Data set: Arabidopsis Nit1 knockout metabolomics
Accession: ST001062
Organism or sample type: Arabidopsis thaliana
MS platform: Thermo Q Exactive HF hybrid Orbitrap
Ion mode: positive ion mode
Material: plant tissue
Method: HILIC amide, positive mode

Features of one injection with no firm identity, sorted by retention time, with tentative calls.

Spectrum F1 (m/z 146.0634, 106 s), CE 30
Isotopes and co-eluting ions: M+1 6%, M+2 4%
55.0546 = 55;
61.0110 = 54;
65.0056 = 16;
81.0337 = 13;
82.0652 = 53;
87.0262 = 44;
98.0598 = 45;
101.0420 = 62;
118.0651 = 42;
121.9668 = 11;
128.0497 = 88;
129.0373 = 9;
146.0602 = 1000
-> Mass differences fit NH3 to 129.0373, CH3NO to 101.0420, CH4S to 98.0598. Fragments with one fitting formula: 98.0598 C5H8NO+, 82.0652 C5H8N+, 55.0546 C4H7+.

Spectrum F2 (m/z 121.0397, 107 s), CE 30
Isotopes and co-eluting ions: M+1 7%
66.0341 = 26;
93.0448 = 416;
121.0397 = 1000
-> Likely formula C6H4N2O ([M+H]+, ion C6H5N2O+). Estimated probability 0.78.
Annotated peaks: m/z 66.0341 C4H4N+; m/z 93.0448 C5H5N2+; m/z 121.0397 precursor

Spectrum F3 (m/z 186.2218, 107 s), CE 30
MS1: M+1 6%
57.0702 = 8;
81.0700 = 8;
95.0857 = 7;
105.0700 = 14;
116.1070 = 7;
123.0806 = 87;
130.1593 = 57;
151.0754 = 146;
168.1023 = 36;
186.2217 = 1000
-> Ion formula C12H28N+; adduct and structure open.

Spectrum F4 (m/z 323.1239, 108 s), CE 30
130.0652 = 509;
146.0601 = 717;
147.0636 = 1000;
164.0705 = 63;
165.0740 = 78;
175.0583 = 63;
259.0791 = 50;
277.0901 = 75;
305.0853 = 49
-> Best ion formula, uncertain: C15H19N2O6+. Estimated probability 0.70. The spectrum may be mixed.
Annotated peaks: m/z 130.0652 C9H8N+; m/z 146.0601 C9H8NO+; m/z 164.0705 C9H10NO2+
Candidates, with the chance of each: NCc1cn(C2OC(C(=O)O)C(O)C(O)C2O)c2ccccc12 as [M+H]+ (in silico), p=13%; O=C1OC2C(O)COC2(O)C1(O)Cc1c[nH]c2ccccc12 as [M+NH4]+, p=10%; O=C1OC2C(O)COC2(OCc2c[nH]c3ccccc23)C1O as [M+NH4]+, p=4%; not listed, p=73%

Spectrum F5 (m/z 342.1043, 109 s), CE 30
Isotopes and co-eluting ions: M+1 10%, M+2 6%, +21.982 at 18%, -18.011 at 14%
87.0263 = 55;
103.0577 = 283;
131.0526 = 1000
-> Formula candidates: C12H24NO6S2+, score 0.56. Top candidate: [M+H]+ of C12H23NO6S2. If C12H24NO6S2+: main product ions: 131.0526 C6H11OS+, 103.0577 C5H11S+, 87.0263 C4H7S+.

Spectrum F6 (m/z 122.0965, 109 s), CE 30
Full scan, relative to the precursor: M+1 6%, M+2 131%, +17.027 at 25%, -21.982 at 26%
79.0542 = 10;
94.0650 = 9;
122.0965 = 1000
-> Likely formula C8H11N ([M+H]+, ion C8H12N+). A better scan would help confirm this. Estimated probability 0.73.
Annotated peaks: m/z 79.0542 C6H7+; m/z 94.0650 C6H8N+; m/z 122.0965 precursor
Candidates for C8H11N [M+H]+, with the chance of each: N-ethylaniline, CCNc1ccccc1, p=26%; 2-Ethylaniline, CCc1ccccc1N, p=5%; not listed, p=69%

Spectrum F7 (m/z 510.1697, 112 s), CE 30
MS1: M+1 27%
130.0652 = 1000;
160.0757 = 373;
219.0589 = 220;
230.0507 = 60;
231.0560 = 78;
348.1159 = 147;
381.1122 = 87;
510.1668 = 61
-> Best ion formula, uncertain: C26H28N3O6S+. Estimated probability 0.57.
Annotated peaks: m/z 130.0652 C9H8N+; m/z 160.0757 C10H10NO+; m/z 219.0589 C11H11N2OS+; m/z 348.1159 C20H18N3OS+; m/z 510.1668 precursor

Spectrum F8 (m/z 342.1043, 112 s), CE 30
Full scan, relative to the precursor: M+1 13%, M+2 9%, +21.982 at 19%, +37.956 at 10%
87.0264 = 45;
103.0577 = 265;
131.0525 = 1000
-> Formula candidates: C12H24NO6S2+, score 0.58. Top candidate: [M+H]+ of C12H23NO6S2. If C12H24NO6S2+: peaks explained: 131.0525 C6H11OS+, 103.0577 C5H11S+, 87.0264 C4H7S+.

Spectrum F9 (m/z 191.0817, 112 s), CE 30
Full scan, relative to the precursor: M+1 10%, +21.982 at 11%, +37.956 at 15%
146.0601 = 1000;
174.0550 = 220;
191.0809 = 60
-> Likely formula C10H10N2O2 ([M+H]+, ion C10H11N2O2+). Estimated probability 0.88.
Annotated peaks: m/z 146.0601 C9H8NO+; m/z 174.0550 C10H8NO2+; m/z 191.0809 precursor
Candidates for C10H10N2O2 [M+H]+, with the chance of each: 2-(5-hydroxy-1H-indol-3-yl)acetamide, NC(=O)Cc1c[nH]c2ccc(O)cc12, p=12%; not listed, p=88%

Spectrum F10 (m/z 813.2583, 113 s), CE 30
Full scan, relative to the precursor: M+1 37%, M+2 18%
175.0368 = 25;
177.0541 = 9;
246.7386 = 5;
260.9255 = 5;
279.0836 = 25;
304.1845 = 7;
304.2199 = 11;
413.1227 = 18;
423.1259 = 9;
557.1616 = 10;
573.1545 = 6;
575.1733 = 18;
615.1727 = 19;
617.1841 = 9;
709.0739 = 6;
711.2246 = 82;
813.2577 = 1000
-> Likely formula C38H46O18 ([M+Na]+, ion C38H46NaO18+). This ion alone may not settle the call. Estimated probability 0.88.
Annotated peaks: m/z 175.0368 C8H8NaO3+; m/z 177.0541 C10H9O3+; m/z 279.0836 C12H16NaO6+; m/z 413.1227 C22H21O8+; m/z 423.1259 C18H24NaO10+; m/z 557.1616 C26H30NaO12+; m/z 575.1733 C26H32NaO13+; m/z 615.1727 C30H31O14+; m/z 617.1841 C28H34NaO14+; m/z 711.2246 C34H40NaO15+; m/z 813.2577 precursor

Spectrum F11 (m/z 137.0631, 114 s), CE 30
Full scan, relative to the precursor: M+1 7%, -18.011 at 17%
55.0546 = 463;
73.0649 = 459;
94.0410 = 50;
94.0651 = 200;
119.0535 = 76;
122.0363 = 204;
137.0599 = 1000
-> Mass differences fit H2O to 119.0535. Fragments with one fitting formula: 73.0649 C4H9O+.

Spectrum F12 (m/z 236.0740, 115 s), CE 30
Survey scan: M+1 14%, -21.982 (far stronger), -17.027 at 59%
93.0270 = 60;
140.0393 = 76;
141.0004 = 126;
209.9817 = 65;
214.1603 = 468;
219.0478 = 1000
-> Best ion formula, uncertain: C12H14NO2S+. Estimated probability 0.85.
Annotated peaks: m/z 141.0004 C6H5O2S+; m/z 219.0478 C12H11O2S+

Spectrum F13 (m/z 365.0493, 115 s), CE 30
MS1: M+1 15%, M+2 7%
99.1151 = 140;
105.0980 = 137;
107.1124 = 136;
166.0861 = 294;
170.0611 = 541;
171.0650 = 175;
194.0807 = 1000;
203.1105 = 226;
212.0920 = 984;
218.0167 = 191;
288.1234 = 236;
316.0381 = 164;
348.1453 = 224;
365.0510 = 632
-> Best ion formula, uncertain: C12H22KO6S2+. This ion alone may not settle the call.

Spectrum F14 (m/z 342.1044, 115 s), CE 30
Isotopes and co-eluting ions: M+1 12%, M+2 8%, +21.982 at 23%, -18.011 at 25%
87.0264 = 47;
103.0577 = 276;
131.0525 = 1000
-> Formula candidates: C12H24NO6S2+, score 0.57. Top candidate: [M+H]+ of C12H23NO6S2. If C12H24NO6S2+: fragment formulas: 131.0525 C6H11OS+, 103.0577 C5H11S+, 87.0264 C4H7S+.

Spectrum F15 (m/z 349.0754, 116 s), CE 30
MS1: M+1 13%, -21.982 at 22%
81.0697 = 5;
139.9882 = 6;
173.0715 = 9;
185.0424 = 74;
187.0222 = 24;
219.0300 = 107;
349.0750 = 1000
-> Likely formula C12H22O6S2 ([M+Na]+, ion C12H22NaO6S2+). This ion alone may not settle the call. Estimated probability 0.83.
Annotated peaks: m/z 81.0697 C6H9+; m/z 187.0222 C6H12NaOS2+; m/z 219.0300 C6H12NaO5S+; m/z 349.0750 precursor

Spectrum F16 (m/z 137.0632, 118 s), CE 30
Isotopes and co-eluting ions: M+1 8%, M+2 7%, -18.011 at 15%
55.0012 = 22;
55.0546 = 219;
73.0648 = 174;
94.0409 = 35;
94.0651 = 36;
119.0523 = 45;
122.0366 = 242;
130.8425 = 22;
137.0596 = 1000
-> Mass differences fit H2O to 119.0523. Fragments with one fitting formula: 73.0648 C4H9O+.
